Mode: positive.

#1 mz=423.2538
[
134.987;10%
152.996;57% [C3H6O5P+]
153.998;5%
162.979;44% [C4H4O5P+]
163.985;7%
180.991;100% [C4H6O6P+]
181.995;14%
199.002;19%
237.051;8% [C8H14O6P+]
421.221;4%
]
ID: Likely formula C20H39O7P ([M+H]+, ion C20H40O7P+). This scan alone may not settle the call. Estimated probability 0.75. Retention 10.5 min.
Possible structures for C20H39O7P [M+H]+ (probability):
- dibutyl 2-dibutoxyphosphorylbutanedioate, CCCCOC(=O)CC(C(=O)OCCCC)P(=O)(OCCCC)OCCCC: 26%
- (1,4-dioctoxy-1,4-dioxobutan-2-yl)phosphonic acid, CCCCCCCCOC(=O)CC(C(=O)OCCCCCCCC)P(=O)(O)O: 10%
- other: 64%

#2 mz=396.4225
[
131.088;3%
133.101;2%
144.139;21% [C8H18NO+]
145.099;3%
145.143;2%
159.119;4%
161.132;2%
337.102;2%
396.423;100% [precursor]
]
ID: Likely formula C26H53NO ([M+H]+, ion C26H54NO+). Estimated probability 0.71. Retention 10.4 min.
Possible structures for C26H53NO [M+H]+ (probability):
- 16-methyl-N-octylheptadecanamide, CCCCCCCCNC(=O)CCCCCCCCCCCCCCC(C)C: 9%
- N-octadecyloctanamide, CCCCCCCCCCCCCCCCCCNC(=O)CCCCCCC: 4%
- other: 87%

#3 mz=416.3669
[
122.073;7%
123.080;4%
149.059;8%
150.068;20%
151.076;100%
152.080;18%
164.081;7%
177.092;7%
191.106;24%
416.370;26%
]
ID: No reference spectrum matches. Candidate ion formulas, none certain: C24H51NO2P+, score 0.27. Retention 10.4 min.

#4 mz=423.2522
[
134.984;6% [C3H4O4P+]
135.118;5% [C10H15+]
152.995;55% [C3H6O5P+]
162.980;38% [C4H4O5P+]
180.990;100% [C4H6O6P+]
181.992;5%
199.001;19%
237.049;6%
]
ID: Tentatively dibutyl 2-dibutoxyphosphorylbutanedioate, CCCCOC(=O)CC(C(=O)OCCCC)P(=O)(OCCCC)OCCCC (C20H39O7P, [M+H]+). This scan alone may not settle the call. Estimated probability 0.55. Retention 10.6 min.
Possible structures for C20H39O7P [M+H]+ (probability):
- dibutyl 2-dibutoxyphosphorylbutanedioate, CCCCOC(=O)CC(C(=O)OCCCC)P(=O)(OCCCC)OCCCC: 55%
- other: 45%

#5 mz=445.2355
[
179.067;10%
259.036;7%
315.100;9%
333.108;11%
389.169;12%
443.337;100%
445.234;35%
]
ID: Best ion formula, uncertain: C20H39NaO7P+. Some main peaks are unassigned, so the spectrum may be mixed. Retention 10.3 min.

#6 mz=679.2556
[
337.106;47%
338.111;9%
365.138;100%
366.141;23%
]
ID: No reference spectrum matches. Candidate ion formulas, none certain: C33H43O15+, score 0.16; C40H39O10+, score 0.09. Retention 10.0 min.

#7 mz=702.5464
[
184.077;6% [C12H10NO+]
252.271;9% [C17H34N+]
264.270;66% [C18H34N+]
265.274;17%
279.270;7% [C19H35O+]
282.282;16% [C18H36NO+]
311.258;6% [C19H35O3+]
339.293;100% [C21H39O3+]
340.299;19% [C24H38N+]
364.262;12%
365.139;74%
520.505;14%
561.525;10% [C37H69O3+]
682.555;10%
]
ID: Best ion formula, uncertain: C39H77NO7P+. Class: Glycerophospholipids. Estimated probability 0.73. Retention 10.0 min.

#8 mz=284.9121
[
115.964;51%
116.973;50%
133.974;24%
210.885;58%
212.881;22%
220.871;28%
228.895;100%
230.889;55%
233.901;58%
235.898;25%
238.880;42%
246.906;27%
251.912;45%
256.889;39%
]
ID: Likely inorganic or metal-containing ion. Estimated probability 0.80. Retention 10.6 min.

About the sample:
Species: Homo sapiens
Instrument: maXis
Preparation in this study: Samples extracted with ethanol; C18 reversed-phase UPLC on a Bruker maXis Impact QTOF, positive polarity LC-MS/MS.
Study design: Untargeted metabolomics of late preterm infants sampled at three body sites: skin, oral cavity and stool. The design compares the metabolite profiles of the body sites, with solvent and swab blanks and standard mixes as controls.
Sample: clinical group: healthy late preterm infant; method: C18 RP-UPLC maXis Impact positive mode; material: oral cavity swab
